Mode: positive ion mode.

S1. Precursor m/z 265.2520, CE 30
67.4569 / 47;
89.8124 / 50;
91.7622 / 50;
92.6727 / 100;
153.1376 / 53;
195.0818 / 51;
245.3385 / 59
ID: The ion is C18H33O+. A better scan would help confirm this. Much of the strong signal is not assigned to this ion. Retention 842 s.

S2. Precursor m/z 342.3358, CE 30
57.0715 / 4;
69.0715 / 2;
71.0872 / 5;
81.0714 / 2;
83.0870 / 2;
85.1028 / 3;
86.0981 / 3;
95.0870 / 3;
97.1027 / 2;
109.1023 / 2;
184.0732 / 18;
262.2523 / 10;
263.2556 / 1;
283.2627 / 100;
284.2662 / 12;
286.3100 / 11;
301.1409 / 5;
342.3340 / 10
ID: [M]+ of C21H44NO2; a weak lead is hexadecanoylcholine, CCCCCCCCCCCCCCCC(=O)OCC[N+](C)(C)C or something close to it. A better scan would help confirm this. The spectrum may be mixed. Retention 829 s.
Chance of each structure for C21H44NO2 [M]+: 0.66 hexadecanoylcholine, CCCCCCCCCCCCCCCC(=O)OCC[N+](C)(C)C; 0.34 other
Annotated peaks: 342.3340 C21H44NO2+ precursor; 286.3100 C18H40NO+; 283.2627 C18H35O2+; 262.2523 C18H32N+

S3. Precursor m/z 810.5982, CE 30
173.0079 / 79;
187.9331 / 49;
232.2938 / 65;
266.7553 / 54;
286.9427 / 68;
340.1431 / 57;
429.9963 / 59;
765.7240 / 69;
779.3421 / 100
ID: Tentative composition C46H85NO8P+. Much of the strong signal is not assigned to this ion. Retention 842 s.

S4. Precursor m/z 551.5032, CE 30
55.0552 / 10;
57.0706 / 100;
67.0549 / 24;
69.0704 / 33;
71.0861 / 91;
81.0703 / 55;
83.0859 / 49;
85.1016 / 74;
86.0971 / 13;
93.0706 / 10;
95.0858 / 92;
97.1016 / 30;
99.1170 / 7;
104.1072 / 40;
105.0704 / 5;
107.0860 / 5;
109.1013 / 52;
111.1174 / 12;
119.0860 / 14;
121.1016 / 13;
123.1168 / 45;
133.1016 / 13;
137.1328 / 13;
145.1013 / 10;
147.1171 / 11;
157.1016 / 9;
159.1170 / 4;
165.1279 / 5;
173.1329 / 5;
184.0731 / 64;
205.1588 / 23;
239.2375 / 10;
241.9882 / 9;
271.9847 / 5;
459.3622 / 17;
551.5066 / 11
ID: By mass alone: 165.1279 C11H17O+, 157.1016 C12H13+, 147.1171 C11H15+, 145.1013 C11H13+, 137.1328 C10H17+, 133.1016 C10H13+, 123.1168 C9H15+, 121.1016 C9H13+, 119.0860 C9H11+, 111.1174 C8H15+, 109.1013 C8H13+, 107.0860 C8H11+, 105.0704 C8H9+, 104.1072 C5H14NO+, 99.1170 C7H15+, 97.1016 C7H13+, 95.0858 C7H11+, 93.0706 C7H9+, 86.0971 C5H12N+, 85.1016 C6H13+, 83.0859 C6H11+, 81.0703 C6H9+, 71.0861 C5H11+, 69.0704 C5H9+, 67.0549 C5H7+. Retention 833 s.

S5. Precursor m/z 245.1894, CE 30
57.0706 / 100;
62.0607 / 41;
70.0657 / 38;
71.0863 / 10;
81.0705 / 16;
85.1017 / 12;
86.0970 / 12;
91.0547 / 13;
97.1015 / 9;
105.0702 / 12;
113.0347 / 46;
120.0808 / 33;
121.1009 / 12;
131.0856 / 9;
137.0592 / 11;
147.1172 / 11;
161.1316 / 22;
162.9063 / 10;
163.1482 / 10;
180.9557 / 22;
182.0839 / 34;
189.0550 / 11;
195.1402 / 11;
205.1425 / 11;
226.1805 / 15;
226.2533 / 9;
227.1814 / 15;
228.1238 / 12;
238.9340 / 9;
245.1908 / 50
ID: By mass alone: 163.1482 C12H19+, 147.1172 C11H15+, 131.0856 C10H11+, 121.1009 C9H13+, 105.0702 C8H9+, 97.1015 C7H13+, 91.0547 C7H7+, 85.1017 C6H13+, 81.0705 C6H9+. Retention 832 s.

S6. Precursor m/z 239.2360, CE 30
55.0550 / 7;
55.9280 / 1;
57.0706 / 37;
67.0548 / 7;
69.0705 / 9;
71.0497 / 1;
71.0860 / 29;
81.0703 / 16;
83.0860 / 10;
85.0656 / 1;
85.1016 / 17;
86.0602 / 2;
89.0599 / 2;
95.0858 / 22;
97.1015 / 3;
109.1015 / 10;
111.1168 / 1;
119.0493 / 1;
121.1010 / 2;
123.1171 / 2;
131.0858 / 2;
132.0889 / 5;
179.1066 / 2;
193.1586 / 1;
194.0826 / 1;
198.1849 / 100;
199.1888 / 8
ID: The ion is C16H31O+. Retention 834 s.
Annotated peaks: 109.1015 C8H13+; 95.0858 C7H11+; 85.1016 C6H13+; 83.0860 C6H11+; 81.0703 C6H9+; 71.0860 C5H11+; 69.0705 C5H9+; 67.0548 C5H7+; 57.0706 C4H9+; 55.0550 C4H7+

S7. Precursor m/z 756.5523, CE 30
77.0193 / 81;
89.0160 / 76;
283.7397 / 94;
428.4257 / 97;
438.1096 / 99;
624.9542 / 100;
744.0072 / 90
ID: Tentative composition C42H79NO8P+. Much of the strong signal is not assigned to this ion. Retention 842 s.

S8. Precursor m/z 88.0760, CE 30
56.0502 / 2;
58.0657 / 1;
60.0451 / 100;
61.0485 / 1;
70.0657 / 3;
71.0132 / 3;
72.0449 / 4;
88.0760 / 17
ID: Ion C4H10NO+, likely [M+H]+ of C4H9NO; structure open. Retention 835 s.
Chance of each structure for C4H9NO [M+H]+: 0.27 N-ethylacetamide, CCNC(C)=O; 0.08 Butyramide, CCCC(N)=O; 0.65 other
Annotated peaks: 88.0760 C4H10NO+ precursor; 60.0451 C2H6NO+

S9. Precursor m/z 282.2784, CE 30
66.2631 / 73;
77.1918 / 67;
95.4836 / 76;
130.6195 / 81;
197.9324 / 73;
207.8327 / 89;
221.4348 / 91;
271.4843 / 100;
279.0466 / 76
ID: The ion is C18H36NO+. Much of the strong signal is not assigned to this ion. Retention 843 s.

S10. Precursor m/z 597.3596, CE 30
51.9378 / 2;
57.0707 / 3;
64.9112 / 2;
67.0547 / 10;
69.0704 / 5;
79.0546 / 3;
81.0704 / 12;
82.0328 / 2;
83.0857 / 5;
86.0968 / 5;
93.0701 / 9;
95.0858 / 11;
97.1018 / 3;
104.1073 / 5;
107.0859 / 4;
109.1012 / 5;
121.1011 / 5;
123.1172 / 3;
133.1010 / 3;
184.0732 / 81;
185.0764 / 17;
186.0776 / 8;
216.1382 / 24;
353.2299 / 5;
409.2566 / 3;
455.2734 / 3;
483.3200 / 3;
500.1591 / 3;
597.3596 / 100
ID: Tentatively the lipid PE 23:1;O2 (C28H54NO10P, [M+H]+). What was isolated is the M+1 isotope of that ion. Retention 827 s.

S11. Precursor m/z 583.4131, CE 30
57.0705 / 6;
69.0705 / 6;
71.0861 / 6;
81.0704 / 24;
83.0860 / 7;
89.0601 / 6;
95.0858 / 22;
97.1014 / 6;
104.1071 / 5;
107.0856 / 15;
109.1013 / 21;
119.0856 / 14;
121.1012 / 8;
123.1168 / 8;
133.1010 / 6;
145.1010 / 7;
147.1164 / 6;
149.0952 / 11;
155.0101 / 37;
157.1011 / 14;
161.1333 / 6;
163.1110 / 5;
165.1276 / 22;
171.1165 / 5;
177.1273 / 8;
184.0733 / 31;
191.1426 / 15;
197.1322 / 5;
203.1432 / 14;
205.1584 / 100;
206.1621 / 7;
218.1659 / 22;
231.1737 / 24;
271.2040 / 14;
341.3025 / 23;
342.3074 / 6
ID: By mass alone: 171.1165 C13H15+, 165.1276 C11H17O+, 161.1333 C12H17+, 157.1011 C12H13+, 147.1164 C11H15+, 145.1010 C11H13+, 133.1010 C10H13+, 123.1168 C9H15+, 121.1012 C9H13+, 119.0856 C9H11+, 109.1013 C8H13+, 107.0856 C8H11+, 104.1071 C5H14NO+, 97.1014 C7H13+, 95.0858 C7H11+, 89.0601 C4H9O2+, 83.0860 C6H11+, 81.0704 C6H9+, 71.0861 C5H11+, 69.0705 C5H9+, 57.0705 C4H9+. Retention 840 s.

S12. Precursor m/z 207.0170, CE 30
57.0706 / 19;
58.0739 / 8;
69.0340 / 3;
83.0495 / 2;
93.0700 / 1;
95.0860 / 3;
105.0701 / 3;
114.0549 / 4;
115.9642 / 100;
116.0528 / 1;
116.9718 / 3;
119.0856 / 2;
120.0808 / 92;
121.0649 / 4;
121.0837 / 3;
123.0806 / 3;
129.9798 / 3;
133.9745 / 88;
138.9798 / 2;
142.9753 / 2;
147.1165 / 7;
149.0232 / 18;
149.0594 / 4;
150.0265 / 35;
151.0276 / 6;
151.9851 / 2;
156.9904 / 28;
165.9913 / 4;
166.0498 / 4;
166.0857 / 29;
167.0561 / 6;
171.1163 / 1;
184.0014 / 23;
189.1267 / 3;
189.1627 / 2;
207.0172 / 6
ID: No confident match or formula. Retention 828 s.

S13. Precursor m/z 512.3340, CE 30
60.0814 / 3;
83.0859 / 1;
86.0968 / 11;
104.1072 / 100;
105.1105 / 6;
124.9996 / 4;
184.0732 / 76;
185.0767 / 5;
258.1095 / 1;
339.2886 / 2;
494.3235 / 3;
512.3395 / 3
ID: Tentatively the lipid LPC 16:0;O (C24H50NO8P, [M+H]+). Retention 834 s.
Annotated peaks: 512.3395 C24H51NO8P+ precursor; 184.0732 C5H15NO4P+; 104.1072 C5H14NO+; 86.0968 C5H12N+

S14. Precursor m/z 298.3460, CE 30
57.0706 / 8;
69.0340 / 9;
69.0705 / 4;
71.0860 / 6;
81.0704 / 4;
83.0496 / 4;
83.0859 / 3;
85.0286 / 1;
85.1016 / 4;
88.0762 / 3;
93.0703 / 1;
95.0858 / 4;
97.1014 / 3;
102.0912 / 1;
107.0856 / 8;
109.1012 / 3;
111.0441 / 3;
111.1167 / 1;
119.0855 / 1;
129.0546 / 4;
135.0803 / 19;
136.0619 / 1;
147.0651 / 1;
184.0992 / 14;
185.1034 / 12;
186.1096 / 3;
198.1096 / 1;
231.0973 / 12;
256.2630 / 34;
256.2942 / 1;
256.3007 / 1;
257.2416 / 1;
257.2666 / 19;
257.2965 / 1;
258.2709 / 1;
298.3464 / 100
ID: Tentative composition C20H44N+. The call may need more than this one scan. The spectrum may be mixed. Retention 831 s.

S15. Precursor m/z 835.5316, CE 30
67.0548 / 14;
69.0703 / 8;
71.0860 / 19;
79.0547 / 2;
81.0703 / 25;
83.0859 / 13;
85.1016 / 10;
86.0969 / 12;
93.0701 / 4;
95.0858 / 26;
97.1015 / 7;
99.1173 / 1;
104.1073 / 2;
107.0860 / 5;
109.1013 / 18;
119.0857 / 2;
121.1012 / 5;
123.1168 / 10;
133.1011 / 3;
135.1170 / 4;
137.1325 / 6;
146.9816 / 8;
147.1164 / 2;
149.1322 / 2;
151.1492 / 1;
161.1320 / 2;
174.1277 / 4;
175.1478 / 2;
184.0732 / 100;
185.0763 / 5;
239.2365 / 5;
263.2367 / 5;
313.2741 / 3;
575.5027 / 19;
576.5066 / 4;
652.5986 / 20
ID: By mass alone: 137.1325 C10H17+, 123.1168 C9H15+, 109.1013 C8H13+, 97.1015 C7H13+, 95.0858 C7H11+, 86.0969 C5H12N+, 85.1016 C6H13+, 83.0859 C6H11+, 81.0703 C6H9+, 71.0860 C5H11+, 69.0703 C5H9+, 67.0548 C5H7+. Retention 839 s.

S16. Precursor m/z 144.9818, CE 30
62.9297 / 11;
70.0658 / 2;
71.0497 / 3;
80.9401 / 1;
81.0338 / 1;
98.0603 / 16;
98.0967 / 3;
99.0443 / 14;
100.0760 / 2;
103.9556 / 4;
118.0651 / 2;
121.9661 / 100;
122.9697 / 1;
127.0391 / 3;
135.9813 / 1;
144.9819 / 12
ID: No confident match or formula. Retention 833 s.

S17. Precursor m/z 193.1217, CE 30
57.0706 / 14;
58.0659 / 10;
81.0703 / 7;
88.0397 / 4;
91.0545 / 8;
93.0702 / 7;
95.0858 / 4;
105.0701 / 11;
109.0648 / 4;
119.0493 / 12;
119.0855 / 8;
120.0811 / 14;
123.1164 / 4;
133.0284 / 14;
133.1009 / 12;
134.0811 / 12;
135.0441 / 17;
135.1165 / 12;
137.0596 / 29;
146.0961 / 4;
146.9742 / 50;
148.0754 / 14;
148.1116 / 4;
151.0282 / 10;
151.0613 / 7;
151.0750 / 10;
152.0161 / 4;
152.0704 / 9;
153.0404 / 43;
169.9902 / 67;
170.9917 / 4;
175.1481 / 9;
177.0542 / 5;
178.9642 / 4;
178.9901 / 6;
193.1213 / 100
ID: Mass differences fit C4H8 to 137.0596. By mass alone: 146.0961 C10H12N+, 135.1165 C10H15+, 133.1009 C10H13+, 123.1164 C9H15+, 120.0811 C8H10N+, 119.0855 C9H11+, 109.0648 C7H9O+, 105.0701 C8H9+, 95.0858 C7H11+, 93.0702 C7H9+, 91.0545 C7H7+, 81.0703 C6H9+. The spectrum may be mixed. Retention 831 s.

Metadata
Sample origin: Mus musculus
Mass spectrometer: Thermo Q Exactive Orbitrap
Time: day 21 after surgery
Strain: C57BL/6
Treatment: unilateral ischemia-reperfusion (UIR)
Material: kidney
Method: positive mode
Project: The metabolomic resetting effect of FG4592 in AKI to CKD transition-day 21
